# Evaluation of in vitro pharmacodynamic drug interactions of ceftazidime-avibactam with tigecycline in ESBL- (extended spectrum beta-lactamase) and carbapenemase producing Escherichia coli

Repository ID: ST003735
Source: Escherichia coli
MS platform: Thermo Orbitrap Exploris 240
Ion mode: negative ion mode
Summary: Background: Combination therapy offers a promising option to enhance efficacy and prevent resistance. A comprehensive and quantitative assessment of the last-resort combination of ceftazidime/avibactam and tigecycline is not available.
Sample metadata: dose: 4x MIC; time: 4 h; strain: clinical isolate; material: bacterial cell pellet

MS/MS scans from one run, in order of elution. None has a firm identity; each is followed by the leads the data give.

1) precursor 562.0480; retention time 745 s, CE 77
strong (>30%): 78.9590 [O3P-]
medium (5-30%): 96.9699 [H2O4P-] 323.0322 [C14H12O7P-] 410.1508 431.9951 [C7H16NO16P2-]
Result: Ion C15H22N3O16P2-, likely [M-H]- of C15H23N3O16P2; structure open.
Candidates for C15H23N3O16P2 [M-H]-, with the chance of each: UDP-4-deoxy-4-formamido-arabinopyranose, O=CNC1COC(OP(=O)(O)OP(=O)(O)OCC2OC(n3ccc(=O)[nH]c3=O)C(O)C2O)C(O)C1O 30% | N=CC1OC(OP(=O)(O)OP(=O)(O)OCC2OC(n3ccc(=O)[nH]c3=O)C(O)C2O)C(O)C(O)C1O 6% | Nc1ccn(C2OC(COP(=O)(O)OP(=O)(O)OC3OC(C(=O)O)C(O)CC3O)C(O)C2O)c(=O)n1 (in silico) 4% | not listed 60%

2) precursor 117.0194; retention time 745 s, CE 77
strong (>30%): 73.0296 [C3H5O2-] 99.9259 117.0194 [precursor]
medium (5-30%): 99.0089 [C4H3O3-]
weak (<5%): 59.0138 [C2H3O2-]
Result: [M-H]- of C4H6O4; best candidate, uncertain: Succinic acid, O=C(O)CCC(=O)O. The spectrum may be mixed.
Candidates for C4H6O4 [M-H]-, with the chance of each: Succinic acid, O=C(O)CCC(=O)O 60% | not listed 40%

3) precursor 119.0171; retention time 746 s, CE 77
strong (>30%): 76.9701 [CHO2S-] 119.0171 [precursor]
medium (5-30%): 59.9674 60.9753 [CHOS-] 94.9802 101.0068 [C4H5OS-]
Result: Best ion formula, uncertain: C4H7O2S-. Class: Sulfonyls.

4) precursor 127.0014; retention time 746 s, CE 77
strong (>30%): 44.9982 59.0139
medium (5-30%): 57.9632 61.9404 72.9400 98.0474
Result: Reads as salt cluster ion (C3H4O4Na-).

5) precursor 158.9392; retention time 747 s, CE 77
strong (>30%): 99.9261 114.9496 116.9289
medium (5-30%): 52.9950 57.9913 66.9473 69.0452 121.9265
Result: Likely metal adduct ion.

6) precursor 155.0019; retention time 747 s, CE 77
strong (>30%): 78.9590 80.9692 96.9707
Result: Best ion formula, uncertain: C3H7O5S-. A better scan would help confirm this. Much of the strong signal is not assigned to this ion.

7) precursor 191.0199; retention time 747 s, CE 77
strong (>30%): 85.0295 [C4H5O2-] 87.0089 [C3H3O3-] 111.0089 [C5H3O3-]
medium (5-30%): 57.0347 [C3H5O-]
Result: [M-H]- of C6H8O7; best candidate, uncertain: Citric acid, O=C(O)CC(O)(CC(=O)O)C(=O)O. Class: Carboxylic acids and derivatives.
Candidates for C6H8O7 [M-H]-, with the chance of each: Citric acid, O=C(O)CC(O)(CC(=O)O)C(=O)O 52% | not listed 48%

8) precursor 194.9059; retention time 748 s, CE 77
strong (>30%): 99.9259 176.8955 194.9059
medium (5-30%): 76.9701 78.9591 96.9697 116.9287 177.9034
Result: Likely inorganic or metal-containing ion.
